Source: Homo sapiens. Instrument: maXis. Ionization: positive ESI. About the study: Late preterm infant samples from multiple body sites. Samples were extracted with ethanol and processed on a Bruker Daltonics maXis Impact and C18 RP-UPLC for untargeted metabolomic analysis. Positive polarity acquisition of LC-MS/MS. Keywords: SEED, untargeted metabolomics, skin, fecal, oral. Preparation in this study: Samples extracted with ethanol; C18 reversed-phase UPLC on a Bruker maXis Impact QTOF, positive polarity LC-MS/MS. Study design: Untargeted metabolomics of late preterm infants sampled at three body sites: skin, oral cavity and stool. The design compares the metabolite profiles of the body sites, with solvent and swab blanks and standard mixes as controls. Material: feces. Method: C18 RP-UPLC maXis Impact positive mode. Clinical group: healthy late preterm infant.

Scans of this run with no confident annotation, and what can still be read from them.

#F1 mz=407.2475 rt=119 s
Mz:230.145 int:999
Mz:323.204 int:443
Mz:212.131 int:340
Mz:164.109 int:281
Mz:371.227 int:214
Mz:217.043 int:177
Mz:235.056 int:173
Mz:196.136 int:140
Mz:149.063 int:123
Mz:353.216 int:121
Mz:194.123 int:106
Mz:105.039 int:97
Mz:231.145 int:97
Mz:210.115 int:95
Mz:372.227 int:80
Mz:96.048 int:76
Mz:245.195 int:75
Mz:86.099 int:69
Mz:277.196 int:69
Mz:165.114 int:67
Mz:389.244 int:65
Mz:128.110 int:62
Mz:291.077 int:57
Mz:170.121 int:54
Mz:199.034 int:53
Losses from the precursor: 2 H2O to 371.227, 3 H2O to 353.216.

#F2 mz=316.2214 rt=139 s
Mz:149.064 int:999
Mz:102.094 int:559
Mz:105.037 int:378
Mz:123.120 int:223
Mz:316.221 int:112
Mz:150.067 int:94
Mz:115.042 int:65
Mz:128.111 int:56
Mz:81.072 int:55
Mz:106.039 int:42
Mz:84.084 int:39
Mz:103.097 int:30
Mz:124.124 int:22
Best ion formula, uncertain: C15H30N3O4+. This spectrum alone may not be enough to confirm it. Some main peaks are unassigned, so the spectrum may be mixed.

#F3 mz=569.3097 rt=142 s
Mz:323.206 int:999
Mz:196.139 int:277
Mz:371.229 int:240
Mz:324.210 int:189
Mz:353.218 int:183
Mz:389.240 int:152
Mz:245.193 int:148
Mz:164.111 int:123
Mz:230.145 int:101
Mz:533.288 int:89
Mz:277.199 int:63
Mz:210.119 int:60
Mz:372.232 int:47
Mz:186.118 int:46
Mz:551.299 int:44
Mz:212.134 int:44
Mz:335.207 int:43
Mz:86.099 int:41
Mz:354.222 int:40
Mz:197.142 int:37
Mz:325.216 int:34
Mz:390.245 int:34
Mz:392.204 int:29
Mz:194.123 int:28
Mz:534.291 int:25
Ranked ion formulas (unconfirmed): C35H39F2N4O+ 0.10.

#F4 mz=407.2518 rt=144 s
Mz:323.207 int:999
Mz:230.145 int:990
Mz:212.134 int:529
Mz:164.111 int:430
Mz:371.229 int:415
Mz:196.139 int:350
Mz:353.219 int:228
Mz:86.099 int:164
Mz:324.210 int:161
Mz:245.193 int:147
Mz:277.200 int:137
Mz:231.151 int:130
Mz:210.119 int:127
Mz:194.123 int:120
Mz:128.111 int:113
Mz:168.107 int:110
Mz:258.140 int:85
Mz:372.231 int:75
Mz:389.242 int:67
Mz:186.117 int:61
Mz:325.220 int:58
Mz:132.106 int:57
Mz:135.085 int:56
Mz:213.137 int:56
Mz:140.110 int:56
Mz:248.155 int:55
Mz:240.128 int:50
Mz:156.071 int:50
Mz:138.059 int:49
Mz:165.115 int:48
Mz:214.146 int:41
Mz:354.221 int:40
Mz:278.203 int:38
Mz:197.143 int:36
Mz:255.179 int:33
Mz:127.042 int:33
Losses from the precursor: 2 H2O to 371.229, 3 H2O to 353.219.

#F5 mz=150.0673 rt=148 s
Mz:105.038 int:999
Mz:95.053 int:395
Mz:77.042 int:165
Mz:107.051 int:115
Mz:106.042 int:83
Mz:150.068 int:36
C7H8N3O+; most likely C7H7N3O as [M+H]+. No structure assigned. Some main peaks are unassigned, so the spectrum may be mixed.

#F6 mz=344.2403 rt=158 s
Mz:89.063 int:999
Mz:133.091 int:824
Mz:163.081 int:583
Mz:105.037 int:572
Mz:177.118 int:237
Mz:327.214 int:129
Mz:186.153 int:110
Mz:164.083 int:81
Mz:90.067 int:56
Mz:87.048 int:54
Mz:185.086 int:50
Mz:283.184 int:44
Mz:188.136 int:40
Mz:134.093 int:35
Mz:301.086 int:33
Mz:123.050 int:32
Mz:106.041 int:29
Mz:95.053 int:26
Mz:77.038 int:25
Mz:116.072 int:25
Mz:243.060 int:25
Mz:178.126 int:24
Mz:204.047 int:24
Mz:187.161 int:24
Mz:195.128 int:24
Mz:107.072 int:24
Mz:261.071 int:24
Best ion formula, uncertain: C18H34NO5+. This spectrum alone may not be enough to confirm it. Some main peaks are unassigned, so the spectrum may be mixed.

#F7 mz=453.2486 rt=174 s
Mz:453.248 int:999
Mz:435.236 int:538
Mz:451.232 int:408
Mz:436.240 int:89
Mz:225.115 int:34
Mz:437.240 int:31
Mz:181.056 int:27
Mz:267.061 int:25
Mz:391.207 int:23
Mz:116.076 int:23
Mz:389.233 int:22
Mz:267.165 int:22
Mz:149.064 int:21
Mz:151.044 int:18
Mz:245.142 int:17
Losses from the precursor: H2O to 435.236. Ranked ion formulas (unconfirmed): C26H31F2N4O+ 0.16.

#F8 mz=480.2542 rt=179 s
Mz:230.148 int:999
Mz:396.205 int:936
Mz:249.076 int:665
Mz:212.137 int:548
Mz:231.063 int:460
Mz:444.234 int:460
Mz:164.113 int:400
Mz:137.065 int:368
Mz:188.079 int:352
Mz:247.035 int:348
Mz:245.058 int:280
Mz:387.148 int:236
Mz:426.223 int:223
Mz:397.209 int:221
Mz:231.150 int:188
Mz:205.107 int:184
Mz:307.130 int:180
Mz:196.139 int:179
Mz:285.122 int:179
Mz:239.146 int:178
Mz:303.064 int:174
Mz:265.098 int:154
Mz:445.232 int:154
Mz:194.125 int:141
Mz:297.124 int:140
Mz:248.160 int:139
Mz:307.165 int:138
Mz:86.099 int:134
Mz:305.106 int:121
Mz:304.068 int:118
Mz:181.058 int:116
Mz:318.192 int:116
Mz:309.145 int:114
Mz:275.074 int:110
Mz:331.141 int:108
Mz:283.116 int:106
Losses from the precursor: 2 H2O to 444.234, 3 H2O to 426.223.

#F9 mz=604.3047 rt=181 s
Mz:357.196 int:999
Mz:358.199 int:228
Mz:387.208 int:171
Mz:405.219 int:163
Mz:279.181 int:146
Mz:423.230 int:116
Mz:120.085 int:114
Mz:198.099 int:109
Mz:230.127 int:88
Mz:210.121 int:76 ann:C5H16N5O4+
Mz:369.196 int:60
Mz:567.279 int:58
Mz:264.134 int:55
Mz:311.188 int:43
Mz:359.205 int:43
Mz:388.210 int:42
Mz:406.222 int:42
Mz:585.291 int:34
Mz:228.111 int:32
Mz:280.184 int:30
Mz:424.234 int:29
Mz:246.123 int:26
Mz:207.097 int:20
Best ion formula, uncertain: C29H42N5O9+. A better scan would help confirm this.
Chance of each structure for C29H41N5O9 [M+H]+: 0.32 beta-casochemotide-1, CC(C)C(NC(=O)C1CCCN1C(=O)C(N)Cc1ccc(O)cc1)C(=O)NC(CCC(=O)O)C(=O)N1CCCC1C(=O)O; 0.68 none of these

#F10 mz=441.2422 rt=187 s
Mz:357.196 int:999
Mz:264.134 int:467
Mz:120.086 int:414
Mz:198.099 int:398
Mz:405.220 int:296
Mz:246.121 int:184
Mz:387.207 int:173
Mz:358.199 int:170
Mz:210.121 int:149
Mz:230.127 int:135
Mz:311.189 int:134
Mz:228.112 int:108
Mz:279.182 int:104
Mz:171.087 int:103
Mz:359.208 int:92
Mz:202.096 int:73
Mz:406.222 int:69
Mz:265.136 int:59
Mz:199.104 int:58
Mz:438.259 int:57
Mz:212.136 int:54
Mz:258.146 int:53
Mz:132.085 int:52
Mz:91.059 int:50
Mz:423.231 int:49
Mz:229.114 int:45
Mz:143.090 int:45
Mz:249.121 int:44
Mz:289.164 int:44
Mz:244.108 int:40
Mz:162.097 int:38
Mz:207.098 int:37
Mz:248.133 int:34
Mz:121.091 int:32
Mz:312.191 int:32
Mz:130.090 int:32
Losses from the precursor: 2 H2O to 405.220. Ranked ion formulas (unconfirmed): C22H37N2O5S+ 0.26.

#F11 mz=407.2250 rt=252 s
Mz:251.139 int:999
Mz:407.224 int:989 ann:C18H32N4NaO5+ precursor
Mz:405.211 int:257
Mz:293.148 int:152
Mz:252.141 int:126
Mz:389.216 int:101 ann:C18H30N4NaO4+ loss of H2O
Mz:265.151 int:87
Mz:227.141 int:81
Mz:245.149 int:72
Mz:125.105 int:70 ann:C5H14N2Na+
Mz:105.041 int:62
Mz:149.069 int:62
Mz:209.130 int:61
Mz:155.108 int:59 ann:C9H15O2+
Mz:233.128 int:58
Mz:107.090 int:54
Mz:163.082 int:54 ann:C4H11N4O3+
Mz:131.094 int:53 ann:C4H11N4O+
Mz:237.173 int:51
Mz:97.107 int:50
Mz:125.065 int:47
Mz:111.084 int:46
Mz:294.155 int:43
Mz:167.077 int:43
Mz:135.087 int:42
Mz:147.086 int:41 ann:C4H11N4O2+
Mz:151.115 int:40
Mz:189.117 int:40
Mz:190.130 int:40
Mz:207.121 int:40
Mz:273.114 int:40
C18H32N4NaO5+; most likely C18H32N4O5 as [M+Na]+. No structure assigned. Class: Carboxylic acids and derivatives. Another ion of the same compound would help confirm this.

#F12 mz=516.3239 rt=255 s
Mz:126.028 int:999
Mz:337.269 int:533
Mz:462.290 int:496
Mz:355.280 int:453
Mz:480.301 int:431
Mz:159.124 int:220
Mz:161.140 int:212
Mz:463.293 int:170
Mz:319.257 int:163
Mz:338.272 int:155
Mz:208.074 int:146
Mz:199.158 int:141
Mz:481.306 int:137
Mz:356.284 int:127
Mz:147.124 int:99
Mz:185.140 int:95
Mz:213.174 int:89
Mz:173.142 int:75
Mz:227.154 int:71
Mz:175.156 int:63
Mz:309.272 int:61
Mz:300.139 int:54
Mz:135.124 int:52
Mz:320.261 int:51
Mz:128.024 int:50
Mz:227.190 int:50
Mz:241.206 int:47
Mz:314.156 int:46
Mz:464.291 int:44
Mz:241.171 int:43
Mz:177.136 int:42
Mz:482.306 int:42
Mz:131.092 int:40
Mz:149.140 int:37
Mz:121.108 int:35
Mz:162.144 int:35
Losses from the precursor: 2 H2O to 480.301, 3 H2O to 462.290. By mass alone: 161.140 C6H17N4O+, 147.124 C5H15N4O+.

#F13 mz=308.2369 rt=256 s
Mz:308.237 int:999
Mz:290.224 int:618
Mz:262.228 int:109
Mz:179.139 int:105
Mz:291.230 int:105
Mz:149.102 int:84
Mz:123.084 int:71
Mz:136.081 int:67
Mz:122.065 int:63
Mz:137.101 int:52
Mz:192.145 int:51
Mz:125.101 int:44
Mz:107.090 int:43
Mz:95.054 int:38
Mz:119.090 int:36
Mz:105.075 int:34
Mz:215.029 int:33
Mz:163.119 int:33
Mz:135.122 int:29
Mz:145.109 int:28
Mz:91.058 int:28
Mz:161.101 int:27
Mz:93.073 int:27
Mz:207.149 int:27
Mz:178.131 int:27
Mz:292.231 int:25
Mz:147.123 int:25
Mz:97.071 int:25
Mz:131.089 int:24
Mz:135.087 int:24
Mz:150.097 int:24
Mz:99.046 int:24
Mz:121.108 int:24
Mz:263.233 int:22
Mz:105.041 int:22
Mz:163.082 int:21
Losses from the precursor: H2O to 290.224. Ranked ion formulas (unconfirmed): C17H30N3O2+ 0.11.

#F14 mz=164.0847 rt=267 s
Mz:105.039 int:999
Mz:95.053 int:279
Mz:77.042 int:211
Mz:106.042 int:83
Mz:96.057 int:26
Ranked ion formulas (unconfirmed): C5H14N3OS+ 0.30.

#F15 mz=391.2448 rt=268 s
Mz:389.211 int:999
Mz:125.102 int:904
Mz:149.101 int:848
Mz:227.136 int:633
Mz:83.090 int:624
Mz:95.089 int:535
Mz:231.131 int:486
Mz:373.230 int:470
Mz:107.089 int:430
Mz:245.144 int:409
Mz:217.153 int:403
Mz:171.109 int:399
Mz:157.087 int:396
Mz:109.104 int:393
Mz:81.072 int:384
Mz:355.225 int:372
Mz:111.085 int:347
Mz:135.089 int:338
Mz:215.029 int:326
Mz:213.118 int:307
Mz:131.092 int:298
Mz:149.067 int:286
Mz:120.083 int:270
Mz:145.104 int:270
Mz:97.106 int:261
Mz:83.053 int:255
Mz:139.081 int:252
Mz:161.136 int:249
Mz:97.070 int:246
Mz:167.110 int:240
Best ion formula, uncertain: C21H36NaO5+. Another ion of the same compound would help confirm this.

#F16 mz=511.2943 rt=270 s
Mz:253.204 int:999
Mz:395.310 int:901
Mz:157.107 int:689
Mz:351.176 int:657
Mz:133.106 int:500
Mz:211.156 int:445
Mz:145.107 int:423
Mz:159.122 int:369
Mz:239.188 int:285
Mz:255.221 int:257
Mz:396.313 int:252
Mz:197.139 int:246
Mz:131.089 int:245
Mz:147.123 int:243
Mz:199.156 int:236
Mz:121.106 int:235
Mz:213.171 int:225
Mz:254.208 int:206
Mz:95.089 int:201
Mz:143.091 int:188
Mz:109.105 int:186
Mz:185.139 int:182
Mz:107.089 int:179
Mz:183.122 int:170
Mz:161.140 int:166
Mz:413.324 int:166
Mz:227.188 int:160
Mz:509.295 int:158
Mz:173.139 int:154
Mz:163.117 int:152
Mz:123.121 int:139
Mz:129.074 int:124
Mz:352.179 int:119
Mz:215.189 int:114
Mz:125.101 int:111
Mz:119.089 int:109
By mass alone: 161.140 C6H17N4O+.
